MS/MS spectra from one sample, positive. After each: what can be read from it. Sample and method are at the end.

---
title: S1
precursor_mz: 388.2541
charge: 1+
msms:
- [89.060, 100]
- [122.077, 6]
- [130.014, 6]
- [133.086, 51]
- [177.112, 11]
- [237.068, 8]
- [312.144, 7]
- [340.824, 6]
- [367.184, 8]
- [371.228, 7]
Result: [M+NH4]+ of C16H34O9, probably Octaethylene glycol, OCCOCCOCCOCCOCCOCCOCCOCCO. Class: Organooxygen compounds. tR 129 s.
Possible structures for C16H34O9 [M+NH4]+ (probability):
- Octaethylene glycol, OCCOCCOCCOCCOCCOCCOCCOCCO: 0.88
- other: 0.12
Peaks:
- 89.060 C4H9O2+
- 133.086 C6H13O3+
- 177.112 C8H17O4+
- 371.228 C16H35O9+

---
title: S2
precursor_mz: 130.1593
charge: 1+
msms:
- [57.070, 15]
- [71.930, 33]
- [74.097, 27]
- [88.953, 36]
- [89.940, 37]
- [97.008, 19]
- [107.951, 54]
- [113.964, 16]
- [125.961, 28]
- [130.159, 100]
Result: Ion formula probably C8H20N+. This scan alone may not settle the call. Some main peaks are unassigned, so the spectrum may be mixed. tR 126 s.

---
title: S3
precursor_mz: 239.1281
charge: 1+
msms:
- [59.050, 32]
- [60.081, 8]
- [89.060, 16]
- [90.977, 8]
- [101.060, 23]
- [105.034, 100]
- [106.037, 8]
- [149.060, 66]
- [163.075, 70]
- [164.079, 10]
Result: Ion formula probably C13H19O4+. tR 125 s.
Peaks:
- 59.050 C3H7O+
- 89.060 C4H9O2+
- 101.060 C5H9O2+
- 105.034 C7H5O+
- 149.060 C9H9O2+
- 163.075 C10H11O2+

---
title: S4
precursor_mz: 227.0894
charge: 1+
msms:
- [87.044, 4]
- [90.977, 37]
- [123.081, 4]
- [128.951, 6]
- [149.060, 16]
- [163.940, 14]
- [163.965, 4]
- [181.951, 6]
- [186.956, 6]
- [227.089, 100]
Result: Composition C9H16NaO5+; not identified further. Another ion of the same compound would help confirm this. tR 128 s.

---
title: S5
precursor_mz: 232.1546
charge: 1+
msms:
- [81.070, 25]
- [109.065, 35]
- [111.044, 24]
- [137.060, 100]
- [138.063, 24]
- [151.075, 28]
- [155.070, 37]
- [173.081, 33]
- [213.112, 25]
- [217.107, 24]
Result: C11H22NO4+; most likely C11H18O4 as [M+NH4]+. No structure assigned. tR 127 s.
Peaks:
- 81.070 C6H9+
- 109.065 C7H9O+
- 111.044 C6H7O2+
- 137.060 C8H9O2+
- 151.075 C9H11O2+
- 155.070 C8H11O3+
- 173.081 C8H13O4+

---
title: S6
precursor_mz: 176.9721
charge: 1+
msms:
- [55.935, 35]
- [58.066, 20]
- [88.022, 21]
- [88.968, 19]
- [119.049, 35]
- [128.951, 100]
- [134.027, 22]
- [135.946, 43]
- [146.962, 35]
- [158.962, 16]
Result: Reads as inorganic or metal-containing ion. tR 124 s.

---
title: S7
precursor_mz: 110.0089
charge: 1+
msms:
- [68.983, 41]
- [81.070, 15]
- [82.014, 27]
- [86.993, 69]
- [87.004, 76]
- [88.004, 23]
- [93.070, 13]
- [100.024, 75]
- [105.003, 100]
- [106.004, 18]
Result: Probably not a sample metabolite as such: magnesium adduct ion, MgC3H4NO2+. tR 124 s.

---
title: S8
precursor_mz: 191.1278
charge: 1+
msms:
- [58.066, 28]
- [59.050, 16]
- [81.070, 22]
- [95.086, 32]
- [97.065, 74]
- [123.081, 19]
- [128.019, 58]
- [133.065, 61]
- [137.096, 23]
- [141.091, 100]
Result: C9H19O4+; most likely C9H18O4 as [M+H]+. No structure assigned. tR 126 s.
Peaks:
- 59.050 C3H7O+
- 81.070 C6H9+
- 95.086 C7H11+
- 97.065 C6H9O+
- 123.081 C8H11O+
- 137.096 C9H13O+
- 141.091 C8H13O2+

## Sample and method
Species: Mus musculus
Acquired on: Q Exactive
Run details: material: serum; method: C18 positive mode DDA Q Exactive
Dataset: Maternal Infant Mouse Antibiotics
